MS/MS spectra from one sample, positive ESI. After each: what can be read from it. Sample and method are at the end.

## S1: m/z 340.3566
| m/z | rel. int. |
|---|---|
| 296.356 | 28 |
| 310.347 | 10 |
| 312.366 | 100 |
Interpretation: Tentative composition C22H46NO+. A better scan would help confirm this. tR 35.6 min.

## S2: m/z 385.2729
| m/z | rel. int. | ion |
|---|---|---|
| 91.054 | 51 | C7H7+ |
| 93.070 | 65 | C7H9+ |
| 95.085 | 44 | C7H11+ |
| 105.070 | 45 | C8H9+ |
| 107.085 | 38 | C8H11+ |
| 119.085 | 56 | C9H11+ |
| 131.085 | 49 | C10H11+ |
| 323.330 | 100 |  |
| 324.333 | 46 |  |
| 385.278 | 62 |  |
Interpretation: The ion is C25H37O3+. (p = 1.00). tR 35.5 min.

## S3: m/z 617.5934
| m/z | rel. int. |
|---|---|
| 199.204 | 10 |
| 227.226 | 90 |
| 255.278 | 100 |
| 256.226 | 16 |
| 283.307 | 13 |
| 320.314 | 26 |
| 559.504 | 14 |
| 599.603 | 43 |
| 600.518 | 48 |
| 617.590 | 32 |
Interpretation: Tentative composition C38H78N2NaO2+. This ion alone may not settle the call. tR 34.9 min.

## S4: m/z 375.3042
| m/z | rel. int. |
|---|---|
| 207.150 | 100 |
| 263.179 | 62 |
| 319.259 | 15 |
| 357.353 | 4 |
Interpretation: Tentative composition C28H39+. A better scan would help confirm this. Much of the strong signal is not assigned to this ion. tR 35.2 min.

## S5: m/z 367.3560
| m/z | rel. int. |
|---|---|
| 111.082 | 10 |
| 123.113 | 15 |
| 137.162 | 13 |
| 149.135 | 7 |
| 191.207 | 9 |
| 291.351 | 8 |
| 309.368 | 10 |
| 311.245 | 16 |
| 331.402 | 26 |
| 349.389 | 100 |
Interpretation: Tentative composition C24H47O2+. Much of the strong signal is not assigned to this ion. tR 35.1 min.

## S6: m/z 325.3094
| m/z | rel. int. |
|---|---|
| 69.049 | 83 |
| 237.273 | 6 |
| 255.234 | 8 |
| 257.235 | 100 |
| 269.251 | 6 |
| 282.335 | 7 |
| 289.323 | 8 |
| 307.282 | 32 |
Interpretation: Tentative composition C21H41O2+. A better scan would help confirm this. Much of the strong signal is not assigned to this ion. tR 34.6 min.

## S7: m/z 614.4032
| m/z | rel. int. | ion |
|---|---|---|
| 91.054 | 100 | C7H7+ |
| 105.033 | 13 | C7H5O+ |
| 111.044 | 20 | C6H7O2+ |
| 129.054 | 22 | C6H9O3+ |
| 140.143 | 24 |  |
| 363.273 | 7 | C19H39O6+ |
| 460.414 | 8 |  |
| 475.398 | 19 | C30H53NO3+• |
| 502.410 | 9 |  |
| 598.500 | 6 |  |
Interpretation: Tentative composition C36H56NO7+. (p = 0.68). tR 34.8 min.

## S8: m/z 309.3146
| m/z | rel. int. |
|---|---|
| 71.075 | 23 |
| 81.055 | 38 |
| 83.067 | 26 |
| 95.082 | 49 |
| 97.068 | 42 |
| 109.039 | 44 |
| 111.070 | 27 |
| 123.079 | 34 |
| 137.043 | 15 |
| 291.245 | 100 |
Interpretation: Tentative composition C21H41O+. A better scan would help confirm this. Much of the strong signal is not assigned to this ion. tR 34.6 min.

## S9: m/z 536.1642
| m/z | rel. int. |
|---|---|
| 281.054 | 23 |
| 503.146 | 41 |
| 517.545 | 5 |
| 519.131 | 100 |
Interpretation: Likely siloxane background ion. A better scan would help confirm this. (p = 0.93). tR 35.7 min.

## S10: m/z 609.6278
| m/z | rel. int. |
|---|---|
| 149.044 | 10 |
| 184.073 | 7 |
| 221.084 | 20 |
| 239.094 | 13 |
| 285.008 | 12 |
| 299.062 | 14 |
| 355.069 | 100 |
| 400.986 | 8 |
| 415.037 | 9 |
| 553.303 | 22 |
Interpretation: Likely siloxane background ion. (p = 0.95). tR 34.7 min.

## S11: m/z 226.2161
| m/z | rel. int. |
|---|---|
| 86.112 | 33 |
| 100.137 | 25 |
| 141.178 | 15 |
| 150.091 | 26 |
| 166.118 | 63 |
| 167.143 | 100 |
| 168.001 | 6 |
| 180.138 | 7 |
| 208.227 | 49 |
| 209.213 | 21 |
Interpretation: Ion C14H28NO+, likely [M+H]+ of C14H27NO; structure open. Much of the strong signal is not assigned to this ion. tR 35.6 min.

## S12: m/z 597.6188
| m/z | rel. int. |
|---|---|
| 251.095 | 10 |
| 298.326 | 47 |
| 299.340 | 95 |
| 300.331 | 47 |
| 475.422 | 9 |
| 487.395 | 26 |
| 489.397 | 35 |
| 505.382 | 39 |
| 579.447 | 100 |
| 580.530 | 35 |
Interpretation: Tentative composition C38H79N2O2+. What was isolated is the M+2 isotope of that ion. tR 34.9 min.

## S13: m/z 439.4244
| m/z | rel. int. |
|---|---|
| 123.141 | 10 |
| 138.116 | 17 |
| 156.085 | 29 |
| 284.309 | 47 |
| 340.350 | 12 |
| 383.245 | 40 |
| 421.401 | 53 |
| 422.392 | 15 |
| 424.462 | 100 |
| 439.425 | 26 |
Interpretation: The ion is C27H55N2O2+. A better scan would help confirm this. Much of the strong signal is not assigned to this ion. tR 35.4 min.

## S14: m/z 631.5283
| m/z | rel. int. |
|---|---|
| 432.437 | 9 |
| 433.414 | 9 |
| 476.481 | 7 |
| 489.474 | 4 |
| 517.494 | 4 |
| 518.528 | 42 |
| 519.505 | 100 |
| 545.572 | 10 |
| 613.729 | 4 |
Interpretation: Likely inorganic or metal-containing ion. A better scan would help confirm this. (p = 0.77). tR 35.0 min.

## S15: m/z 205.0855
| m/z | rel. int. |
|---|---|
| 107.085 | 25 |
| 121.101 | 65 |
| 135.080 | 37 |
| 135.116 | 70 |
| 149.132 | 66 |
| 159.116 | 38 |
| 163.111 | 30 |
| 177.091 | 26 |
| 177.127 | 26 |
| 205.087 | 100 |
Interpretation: The ion is C12H13O3+. A better scan would help confirm this. tR 35.6 min.

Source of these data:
Sample origin: Homo sapiens
Acquired on: LTQ Orbitrap Velos
Preparation in this study: MPLEx chloroform/methanol extraction of cells, lipid (organic) phase dried; LC-MS/MS lipidomics in positive mode on a C18 HSS T3 column, LTQ Orbitrap Velos.
Study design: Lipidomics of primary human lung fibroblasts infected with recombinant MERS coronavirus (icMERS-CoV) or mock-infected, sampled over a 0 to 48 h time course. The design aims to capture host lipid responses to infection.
Treatment: mock infection (control)
Time: 48 h
Material: primary lung fibroblasts
Method: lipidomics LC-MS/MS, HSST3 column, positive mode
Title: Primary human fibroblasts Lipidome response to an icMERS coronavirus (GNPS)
